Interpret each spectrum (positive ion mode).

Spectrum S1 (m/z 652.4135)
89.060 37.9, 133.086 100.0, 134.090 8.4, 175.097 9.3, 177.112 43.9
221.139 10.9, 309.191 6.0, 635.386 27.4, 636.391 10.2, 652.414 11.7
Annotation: [M+NH4]+ of C28H58O15, probably HO-PEG14-OH, OCCOCCOCCOCCOCCOCCOCCOCCOCCOCCOCCOCCOCCOCCO. Likely class: Organooxygen compounds. Retention time: 3.4 min.
Peak formulas, by exact mass: 89.060 = C4H9O2+; 133.086 = C6H13O3+; 175.097 = C8H15O4+; 177.112 = C8H17O4+; 221.139 = C10H21O5+; 309.191 = C14H29O7+; 635.386 = C28H59O15+ loss of NH3; 652.414 = C28H62NO15+ precursor
Chance of each structure for C28H58O15 [M+NH4]+: HO-PEG14-OH, OCCOCCOCCOCCOCCOCCOCCOCCOCCOCCOCCOCCOCCOCCO 0.86; none of these 0.14

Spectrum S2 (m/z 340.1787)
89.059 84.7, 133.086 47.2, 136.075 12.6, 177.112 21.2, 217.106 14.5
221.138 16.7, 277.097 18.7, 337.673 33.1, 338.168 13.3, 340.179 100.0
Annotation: Tentative composition C14H30NO6S+. This scan alone may not settle the call. Retention time: 3.5 min.
Peak formulas, by exact mass: 89.059 = C4H9O2+; 133.086 = C6H13O3+; 136.075 = C8H10NO+; 177.112 = C8H17O4+; 217.106 = C10H17O5+; 221.138 = C10H21O5+; 340.179 = C14H30NO6S+ precursor

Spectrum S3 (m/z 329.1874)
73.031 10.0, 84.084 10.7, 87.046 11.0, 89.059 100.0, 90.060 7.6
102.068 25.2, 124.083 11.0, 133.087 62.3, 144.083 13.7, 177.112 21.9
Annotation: [M+H]+ of C19H24N2O3, probably labetalol, CC(CCc1ccccc1)NCC(O)c1ccc(O)c(C(N)=O)c1. Likely class: Benzene and substituted derivatives. This scan alone may not settle the call. Retention time: 3.5 min.
Peak formulas, by exact mass: 144.083 = C10H10N+
Chance of each structure for C19H24N2O3 [M+H]+: labetalol, CC(CCc1ccccc1)NCC(O)c1ccc(O)c(C(N)=O)c1 0.88; none of these 0.12

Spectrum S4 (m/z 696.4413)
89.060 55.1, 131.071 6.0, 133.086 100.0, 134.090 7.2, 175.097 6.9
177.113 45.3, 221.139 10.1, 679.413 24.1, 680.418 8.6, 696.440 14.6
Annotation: Tentative composition C30H66NO16+. This spectrum alone may not be enough to confirm it. Retention time: 3.5 min.
Peak formulas, by exact mass: 89.060 = C4H9O2+; 131.071 = C6H11O3+; 133.086 = C6H13O3+; 175.097 = C8H15O4+; 177.113 = C8H17O4+; 221.139 = C10H21O5+; 679.413 = C30H63O16+ loss of NH3; 696.440 = C30H66NO16+ precursor
Chance of each structure for C30H62O16 [M+NH4]+: HO-PEG15-OH, OCCOCCOCCOCCOCCOCCOCCOCCOCCOCCOCCOCCOCCOCCOCCO 0.20; none of these 0.80

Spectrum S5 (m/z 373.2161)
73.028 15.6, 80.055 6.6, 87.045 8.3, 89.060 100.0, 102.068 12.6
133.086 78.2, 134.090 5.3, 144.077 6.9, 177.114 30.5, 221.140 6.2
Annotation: Reads as magnesium adduct ion (MgC17H35NO4S+). Retention time: 3.6 min.

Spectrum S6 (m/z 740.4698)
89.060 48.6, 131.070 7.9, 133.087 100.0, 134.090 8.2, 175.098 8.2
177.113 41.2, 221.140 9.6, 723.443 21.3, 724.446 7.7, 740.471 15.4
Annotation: [M+NH4]+ of C32H66O17; best candidate, uncertain: HO-PEG16-OH, OCCOCCOCCOCCOCCOCCOCCOCCOCCOCCOCCOCCOCCOCCOCCOCCO. Likely class: Organooxygen compounds. Retention time: 3.6 min.
Peak formulas, by exact mass: 89.060 = C4H9O2+; 131.070 = C6H11O3+; 133.087 = C6H13O3+; 175.098 = C8H15O4+; 177.113 = C8H17O4+; 221.140 = C10H21O5+; 723.443 = C32H67O17+ loss of NH3; 740.471 = C32H70NO17+ precursor
Chance of each structure for C32H66O17 [M+NH4]+: HO-PEG16-OH, OCCOCCOCCOCCOCCOCCOCCOCCOCCOCCOCCOCCOCCOCCOCCOCCO 0.69; none of these 0.31

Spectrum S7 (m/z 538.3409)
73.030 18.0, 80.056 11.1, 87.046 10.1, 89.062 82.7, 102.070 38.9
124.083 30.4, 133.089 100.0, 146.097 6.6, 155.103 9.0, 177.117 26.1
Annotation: Tentative composition C29H48NO8+. This scan alone may not settle the call. Retention time: 4.0 min.

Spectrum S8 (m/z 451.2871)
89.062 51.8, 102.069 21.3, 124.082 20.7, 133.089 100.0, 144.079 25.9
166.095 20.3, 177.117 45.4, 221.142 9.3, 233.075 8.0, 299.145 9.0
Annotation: Tentative composition C27H40NaO4+. This ion alone may not settle the call. Much of the strong signal is not assigned to this ion. Retention time: 4.2 min.

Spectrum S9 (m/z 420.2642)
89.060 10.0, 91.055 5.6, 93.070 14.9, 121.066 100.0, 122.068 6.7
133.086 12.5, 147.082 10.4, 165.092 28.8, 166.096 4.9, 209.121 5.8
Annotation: Tentative composition C20H38NO8+. This scan alone may not settle the call. Retention time: 4.3 min.
Peak formulas, by exact mass: 89.060 = C4H9O2+; 91.055 = C7H7+; 93.070 = C7H9+; 121.066 = C8H9O+; 133.086 = C6H13O3+; 147.082 = C10H11O+; 165.092 = C10H13O2+
Chance of each structure for C20H34O8 [M+NH4]+: OCCOCCOCCOCCOCCOCCOCCOc1ccccc1 0.41; none of these 0.59

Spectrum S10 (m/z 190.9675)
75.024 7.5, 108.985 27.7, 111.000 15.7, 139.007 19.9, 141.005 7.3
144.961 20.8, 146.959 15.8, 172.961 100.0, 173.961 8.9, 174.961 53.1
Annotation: Reads as inorganic or metal-containing ion. Retention time: 4.3 min.

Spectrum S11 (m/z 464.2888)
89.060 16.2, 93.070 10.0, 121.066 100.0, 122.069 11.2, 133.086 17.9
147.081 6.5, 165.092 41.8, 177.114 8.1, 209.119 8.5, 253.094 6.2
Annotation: [M+NH4]+ of C22H38O9; best candidate, uncertain: OCCOCCOCCOCCOCCOCCOCCOCCOc1ccccc1. Likely class: Phenol ethers. Retention time: 4.4 min.
Peak formulas, by exact mass: 89.060 = C4H9O2+; 93.070 = C7H9+; 121.066 = C8H9O+; 133.086 = C6H13O3+; 147.081 = C10H11O+; 165.092 = C10H13O2+; 209.119 = C12H17O3+; 253.094 = C9H17O8+
Chance of each structure for C22H38O9 [M+NH4]+: OCCOCCOCCOCCOCCOCCOCCOCCOc1ccccc1 0.64; none of these 0.36

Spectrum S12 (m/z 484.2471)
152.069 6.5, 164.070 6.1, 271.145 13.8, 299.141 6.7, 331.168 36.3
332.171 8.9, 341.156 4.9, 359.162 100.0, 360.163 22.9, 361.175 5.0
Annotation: Tentative composition C26H34N3O6+. Retention time: 4.4 min.
Peak formulas, by exact mass: 152.069 = C8H10NO2+; 164.070 = C9H10NO2+; 271.145 = C16H19N2O2+; 299.141 = C17H19N2O3+; 341.156 = C24H21O2+; 361.175 = C19H25N2O5+

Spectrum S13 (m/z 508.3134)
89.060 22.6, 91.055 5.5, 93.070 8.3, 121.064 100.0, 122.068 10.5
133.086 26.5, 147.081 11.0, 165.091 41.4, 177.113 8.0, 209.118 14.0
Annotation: [M+NH4]+ of C24H42O10, probably OCCOCCOCCOCCOCCOCCOCCOCCOCCOc1ccccc1. Likely class: Phenol ethers. Retention time: 4.4 min.
Peak formulas, by exact mass: 89.060 = C4H9O2+; 91.055 = C7H7+; 93.070 = C7H9+; 121.064 = C8H9O+; 133.086 = C6H13O3+; 147.081 = C10H11O+; 165.091 = C10H13O2+; 177.113 = C8H17O4+; 209.118 = C12H17O3+
Chance of each structure for C24H42O10 [M+NH4]+: OCCOCCOCCOCCOCCOCCOCCOCCOCCOc1ccccc1 0.76; none of these 0.24

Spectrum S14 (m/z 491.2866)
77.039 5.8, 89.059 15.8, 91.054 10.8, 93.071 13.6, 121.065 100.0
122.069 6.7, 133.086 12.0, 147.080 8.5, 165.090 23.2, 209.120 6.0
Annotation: [M+H]+ of C24H42O10; best candidate, uncertain: OCCOCCOCCOCCOCCOCCOCCOCCOCCOc1ccccc1. This scan alone may not settle the call. Retention time: 4.4 min.
Peak formulas, by exact mass: 77.039 = C6H5+; 89.059 = C4H9O2+; 91.054 = C7H7+; 93.071 = C7H9+; 121.065 = C8H9O+; 133.086 = C6H13O3+; 147.080 = C10H11O+; 165.090 = C10H13O2+; 209.120 = C12H17O3+
Chance of each structure for C24H42O10 [M+H]+: OCCOCCOCCOCCOCCOCCOCCOCCOCCOc1ccccc1 0.64; none of these 0.36

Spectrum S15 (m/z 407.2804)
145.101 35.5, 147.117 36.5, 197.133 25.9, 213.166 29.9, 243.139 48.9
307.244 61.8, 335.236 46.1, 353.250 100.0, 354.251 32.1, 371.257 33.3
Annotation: [M+H]+ of C24H38O5, probably 3-alpha-7-beta-12-keto, CC(CCC(=O)O)C1CCC2C3C(O)CC4CC(O)CCC4(C)C3CC(=O)C12C. Likely class: Steroids and steroid derivatives. Retention time: 4.4 min.
Peak formulas, by exact mass: 145.101 = C11H13+; 147.117 = C11H15+; 197.133 = C15H17+; 213.166 = C16H21+; 307.244 = C23H31+; 335.236 = C24H31O+ loss of H8O4; 353.250 = C24H33O2+ loss of 3 H2O; 371.257 = C24H35O3+ loss of 2 H2O
Chance of each structure for C24H38O5 [M+H]+: 3-alpha-7-beta-12-keto, CC(CCC(=O)O)C1CCC2C3C(O)CC4CC(O)CCC4(C)C3CC(=O)C12C 0.78; CC(CCC(=O)O)C1CC(=O)C2C3CCC4CC(O)CCC4(C)C3CC(O)C12C 0.03; none of these 0.19

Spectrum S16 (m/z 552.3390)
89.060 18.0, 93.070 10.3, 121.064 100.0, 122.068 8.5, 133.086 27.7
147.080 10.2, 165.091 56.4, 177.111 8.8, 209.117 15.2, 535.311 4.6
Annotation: [M+NH4]+ of C26H46O11, probably OCCOCCOCCOCCOCCOCCOCCOCCOCCOCCOc1ccccc1. Likely class: Phenol ethers. Retention time: 4.5 min.
Peak formulas, by exact mass: 89.060 = C4H9O2+; 93.070 = C7H9+; 121.064 = C8H9O+; 133.086 = C6H13O3+; 147.080 = C10H11O+; 165.091 = C10H13O2+; 177.111 = C8H17O4+; 209.117 = C12H17O3+; 535.311 = C26H47O11+ loss of NH3
Chance of each structure for C26H46O11 [M+NH4]+: OCCOCCOCCOCCOCCOCCOCCOCCOCCOCCOc1ccccc1 0.73; none of these 0.27

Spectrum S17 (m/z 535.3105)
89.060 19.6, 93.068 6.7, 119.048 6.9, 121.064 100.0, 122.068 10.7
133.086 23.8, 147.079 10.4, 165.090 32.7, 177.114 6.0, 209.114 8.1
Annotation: [M+H]+ of C26H46O11; best candidate, uncertain: OCCOCCOCCOCCOCCOCCOCCOCCOCCOCCOc1ccccc1. Likely class: Phenol ethers. Retention time: 4.5 min.
Peak formulas, by exact mass: 89.060 = C4H9O2+; 93.068 = C7H9+; 119.048 = C8H7O+; 121.064 = C8H9O+; 133.086 = C6H13O3+; 147.079 = C10H11O+; 165.090 = C10H13O2+; 177.114 = C8H17O4+
Chance of each structure for C26H46O11 [M+H]+: OCCOCCOCCOCCOCCOCCOCCOCCOCCOCCOc1ccccc1 0.68; none of these 0.32

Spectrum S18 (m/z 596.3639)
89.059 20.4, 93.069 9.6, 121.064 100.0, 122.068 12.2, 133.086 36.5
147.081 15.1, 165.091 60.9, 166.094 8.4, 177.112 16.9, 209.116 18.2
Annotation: [M+NH4]+ of C28H50O12, probably OCCOCCOCCOCCOCCOCCOCCOCCOCCOCCOCCOc1ccccc1. Likely class: Phenol ethers. Retention time: 4.5 min.
Peak formulas, by exact mass: 89.059 = C4H9O2+; 93.069 = C7H9+; 121.064 = C8H9O+; 133.086 = C6H13O3+; 147.081 = C10H11O+; 165.091 = C10H13O2+; 177.112 = C8H17O4+; 209.116 = C12H17O3+
Chance of each structure for C28H50O12 [M+NH4]+: OCCOCCOCCOCCOCCOCCOCCOCCOCCOCCOCCOc1ccccc1 0.75; none of these 0.25

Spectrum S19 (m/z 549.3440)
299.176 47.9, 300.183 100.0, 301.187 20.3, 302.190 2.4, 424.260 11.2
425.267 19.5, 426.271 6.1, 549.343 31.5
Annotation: Likely formula C32H44N4O4 ([M+H]+, ion C32H45N4O4+). Likely class: Tetrapyrroles and derivatives. This scan alone may not settle the call. Retention time: 4.5 min.
Peak formulas, by exact mass: 299.176 = C18H23N2O2+; 425.267 = C27H37O4+; 549.343 = C32H45N4O4+ precursor

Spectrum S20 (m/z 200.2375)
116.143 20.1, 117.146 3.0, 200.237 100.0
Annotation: Composition C13H30N+; not identified further. Likely class: Organonitrogen compounds. Retention time: 4.6 min.
Peak formulas, by exact mass: 116.143 = C7H18N+ loss of C6H12; 200.237 = C13H30N+ precursor

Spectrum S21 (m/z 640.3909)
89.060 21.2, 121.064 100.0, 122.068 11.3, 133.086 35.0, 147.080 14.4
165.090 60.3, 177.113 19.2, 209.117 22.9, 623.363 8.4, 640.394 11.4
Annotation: [M+NH4]+ of C30H54O13, probably OCCOCCOCCOCCOCCOCCOCCOCCOCCOCCOCCOCCOc1ccccc1. Retention time: 4.6 min.
Peak formulas, by exact mass: 89.060 = C4H9O2+; 121.064 = C8H9O+; 133.086 = C6H13O3+; 147.080 = C10H11O+; 165.090 = C10H13O2+; 177.113 = C8H17O4+; 209.117 = C12H17O3+; 623.363 = C30H55O13+ loss of NH3; 640.394 = C30H58NO13+ precursor
Chance of each structure for C30H54O13 [M+NH4]+: OCCOCCOCCOCCOCCOCCOCCOCCOCCOCCOCCOCCOc1ccccc1 0.74; none of these 0.26

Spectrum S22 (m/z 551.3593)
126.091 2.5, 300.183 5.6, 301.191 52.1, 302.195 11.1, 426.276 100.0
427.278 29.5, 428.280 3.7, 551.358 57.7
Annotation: Tentative composition C32H47N4O4+. Retention time: 4.6 min.
Peak formulas, by exact mass: 301.191 = C18H25N2O2+; 551.358 = C32H47N4O4+ precursor

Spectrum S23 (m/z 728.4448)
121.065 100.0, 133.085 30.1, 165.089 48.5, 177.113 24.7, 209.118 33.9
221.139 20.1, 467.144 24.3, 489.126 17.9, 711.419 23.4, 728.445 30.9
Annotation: [M+NH4]+ of C34H62O15; best candidate, uncertain: OCCOCCOCCOCCOCCOCCOCCOCCOCCOCCOCCOCCOCCOCCOc1ccccc1. Likely class: Phenol ethers. Retention time: 4.7 min.
Peak formulas, by exact mass: 121.065 = C8H9O+; 133.085 = C6H13O3+; 177.113 = C8H17O4+; 209.118 = C12H17O3+; 221.139 = C10H21O5+; 711.419 = C34H63O15+ loss of NH3; 728.445 = C34H66NO15+ precursor
Chance of each structure for C34H62O15 [M+NH4]+: OCCOCCOCCOCCOCCOCCOCCOCCOCCOCCOCCOCCOCCOCCOc1ccccc1 0.65; none of these 0.35

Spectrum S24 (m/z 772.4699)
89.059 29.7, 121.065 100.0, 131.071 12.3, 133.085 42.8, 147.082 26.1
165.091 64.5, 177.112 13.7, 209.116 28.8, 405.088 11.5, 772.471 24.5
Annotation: [M+NH4]+ of C36H66O16, probably OCCOCCOCCOCCOCCOCCOCCOCCOCCOCCOCCOCCOCCOCCOCCOc1ccccc1. Retention time: 4.7 min.
Peak formulas, by exact mass: 89.059 = C4H9O2+; 121.065 = C8H9O+; 131.071 = C6H11O3+; 133.085 = C6H13O3+; 147.082 = C10H11O+; 165.091 = C10H13O2+; 177.112 = C8H17O4+; 209.116 = C12H17O3+; 772.471 = C36H70NO16+ precursor
Chance of each structure for C36H66O16 [M+NH4]+: OCCOCCOCCOCCOCCOCCOCCOCCOCCOCCOCCOCCOCCOCCOCCOc1ccccc1 0.73; none of these 0.27

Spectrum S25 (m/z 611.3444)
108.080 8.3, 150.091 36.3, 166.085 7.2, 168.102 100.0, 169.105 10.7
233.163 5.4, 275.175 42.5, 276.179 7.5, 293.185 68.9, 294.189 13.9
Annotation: Tentative composition C33H47N4O7+. Likely class: Tetrapyrroles and derivatives. Retention time: 4.8 min.
Peak formulas, by exact mass: 108.080 = C7H10N+; 150.091 = C9H12NO+; 168.102 = C9H14NO2+

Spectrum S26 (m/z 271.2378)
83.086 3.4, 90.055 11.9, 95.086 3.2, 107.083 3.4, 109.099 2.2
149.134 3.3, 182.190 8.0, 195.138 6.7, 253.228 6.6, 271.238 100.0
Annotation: Tentative composition C15H31N2O2+. Retention time: 4.9 min.
Peak formulas, by exact mass: 83.086 = C6H11+; 90.055 = C3H8NO2+; 95.086 = C7H11+; 107.083 = C3H11N2O2+; 149.134 = C11H17+; 182.190 = C12H24N+ loss of C3H7NO2; 253.228 = C15H29N2O+ loss of H2O; 271.238 = C15H31N2O2+ precursor

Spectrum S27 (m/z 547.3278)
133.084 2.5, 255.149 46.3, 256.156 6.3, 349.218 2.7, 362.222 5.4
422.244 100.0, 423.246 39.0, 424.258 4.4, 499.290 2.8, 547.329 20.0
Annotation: Likely formula C32H42N4O4 ([M+H]+, ion C32H43N4O4+). Likely class: Tetrapyrroles and derivatives. Retention time: 5.1 min.
Peak formulas, by exact mass: 255.149 = C16H19N2O+; 256.156 = C13H22NO4+; 362.222 = C23H28N3O+; 424.258 = C25H34N3O3+

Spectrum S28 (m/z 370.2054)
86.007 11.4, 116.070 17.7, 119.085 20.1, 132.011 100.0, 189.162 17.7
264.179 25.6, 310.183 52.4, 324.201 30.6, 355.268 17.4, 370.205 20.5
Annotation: Tentative composition C19H32NO4S+. Retention time: 5.2 min.
Peak formulas, by exact mass: 86.007 = C3H4NS+; 116.070 = C5H10NO2+; 119.085 = C9H11+; 132.011 = C4H6NO2S+; 189.162 = C14H21+; 264.179 = C16H26NS+; 310.183 = C17H28NO2S+ loss of C2H4O2; 324.201 = C18H30NO2S+ loss of CH2O2; 370.205 = C19H32NO4S+ precursor

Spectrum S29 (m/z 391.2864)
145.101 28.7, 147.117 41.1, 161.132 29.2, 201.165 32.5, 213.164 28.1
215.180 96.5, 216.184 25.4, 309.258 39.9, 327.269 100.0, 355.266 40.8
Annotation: Likely formula C24H38O4 ([M+H]+, ion C24H39O4+). Likely class: Steroids and steroid derivatives. Retention time: 5.4 min.
Peak formulas, by exact mass: 145.101 = C11H13+; 147.117 = C11H15+; 161.132 = C12H17+; 201.165 = C15H21+; 213.164 = C16H21+; 215.180 = C16H23+; 309.258 = C23H33+ loss of CH6O4; 327.269 = C23H35O+ loss of CH2O2 + H2O; 355.266 = C24H35O2+ loss of 2 H2O
Chance of each structure for C24H38O4 [M+H]+: 3alpha,12beta-Dihydroxy-5beta-chol-9(11)-en-24-oic Acid, CC(CCC(=O)O)C1CCC2C3CCC4CC(O)CCC4(C)C3=CC(O)C12C 0.30; 7beta-Hydroxy-12-oxo-5beta-cholan-24-oic Acid, CC(CCC(=O)O)C1CCC2C3C(O)CC4CCCCC4(C)C3CC(=O)C12C 0.08; 3a,7k-chenodeoxy-cholic-acid, CC(CCC(=O)O)C1CCC2C3C(=O)CC4CC(O)CCC4(C)C3CCC12C 0.05; CC(CC(O)C(=O)O)C1CCC2C3CCC4CCCCC4(C)C3CC(=O)C12C 0.04; none of these 0.53

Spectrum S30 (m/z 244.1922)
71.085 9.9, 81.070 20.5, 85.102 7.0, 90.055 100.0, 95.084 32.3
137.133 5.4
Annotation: Likely formula C13H25NO3 ([M+H]+, ion C13H26NO3+). Likely class: Carboxylic acids and derivatives. Retention time: 5.5 min.
Peak formulas, by exact mass: 71.085 = C5H11+; 81.070 = C6H9+; 85.102 = C6H13+; 90.055 = C3H8NO2+; 137.133 = C10H17+
Chance of each structure for C13H25NO3 [M+H]+: Ala-C10:0, CCCCCCCCCC(=O)NC(C)C(=O)O 0.24; none of these 0.76

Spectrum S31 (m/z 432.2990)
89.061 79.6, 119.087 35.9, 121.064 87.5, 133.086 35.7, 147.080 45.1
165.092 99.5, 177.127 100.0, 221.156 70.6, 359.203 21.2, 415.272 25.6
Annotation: Likely formula C22H38O7 ([M+NH4]+, ion C22H42NO7+). This scan alone may not settle the call. Retention time: 5.5 min.
Peak formulas, by exact mass: 89.061 = C4H9O2+; 119.087 = C9H11+; 121.064 = C8H9O+; 133.086 = C6H13O3+; 147.080 = C10H11O+; 165.092 = C10H13O2+; 177.127 = C12H17O+; 221.156 = C14H21O2+; 359.203 = C18H31O7+ loss of C4H11N; 415.272 = C22H39O7+ loss of NH3
Chance of each structure for C22H38O7 [M+NH4]+: CC(C)(C)c1ccc(OCCOCCOCCOCCOCCOCCO)cc1 (in silico) 0.10; none of these 0.90

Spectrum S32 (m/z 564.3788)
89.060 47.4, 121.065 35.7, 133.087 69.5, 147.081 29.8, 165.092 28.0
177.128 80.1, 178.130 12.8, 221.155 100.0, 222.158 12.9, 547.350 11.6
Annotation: Likely formula C28H50O10 ([M+NH4]+, ion C28H54NO10+). This scan alone may not settle the call. Retention time: 5.6 min.
Peak formulas, by exact mass: 89.060 = C4H9O2+; 121.065 = C8H9O+; 133.087 = C6H13O3+; 147.081 = C10H11O+; 165.092 = C10H13O2+; 177.128 = C12H17O+; 221.155 = C14H21O2+; 547.350 = C28H51O10+ loss of NH3
Chance of each structure for C28H50O10 [M+NH4]+: CC(C)(C)c1ccc(OCCOCCOCCOCCOCCOCCOCCOCCOCCO)cc1 (in silico) 0.16; none of these 0.84

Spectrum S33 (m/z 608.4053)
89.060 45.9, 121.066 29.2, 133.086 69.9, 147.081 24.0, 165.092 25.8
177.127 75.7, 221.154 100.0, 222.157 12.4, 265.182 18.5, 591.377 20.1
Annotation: Likely formula C30H54O11 ([M+NH4]+, ion C30H58NO11+). Likely class: Benzene and substituted derivatives. This scan alone may not settle the call. Retention time: 5.6 min.
Peak formulas, by exact mass: 89.060 = C4H9O2+; 121.066 = C8H9O+; 133.086 = C6H13O3+; 147.081 = C10H11O+; 165.092 = C10H13O2+; 177.127 = C12H17O+; 221.154 = C14H21O2+; 265.182 = C16H25O3+; 591.377 = C30H55O11+ loss of NH3
Chance of each structure for C30H54O11 [M+NH4]+: CC(C)(C)c1ccc(OCCOCCOCCOCCOCCOCCOCCOCCOCCOCCO)cc1 (in silico) 0.18; CCCCc1ccc(OCCOCCOCCOCCOCCOCCOCCOCCOCCOCCO)cc1 0.05; none of these 0.77

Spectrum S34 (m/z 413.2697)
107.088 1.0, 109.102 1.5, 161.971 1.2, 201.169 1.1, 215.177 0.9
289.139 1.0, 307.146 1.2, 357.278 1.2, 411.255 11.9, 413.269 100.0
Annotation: Composition C24H38NaO4+; not identified further. This ion alone may not settle the call. Retention time: 5.6 min.

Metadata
Organism or sample type: Homo sapiens
Instrument: maXis
Preparation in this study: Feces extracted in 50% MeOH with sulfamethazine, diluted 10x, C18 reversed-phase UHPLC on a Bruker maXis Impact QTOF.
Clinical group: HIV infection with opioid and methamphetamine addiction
Extract: 50% methanol
Method: C18 RP-UHPLC, Bruker maXis Impact
Material: feces
Treatment: with buffer
Dataset: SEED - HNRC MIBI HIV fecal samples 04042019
Keywords: CMI, SEED, HIV, fecal, Human
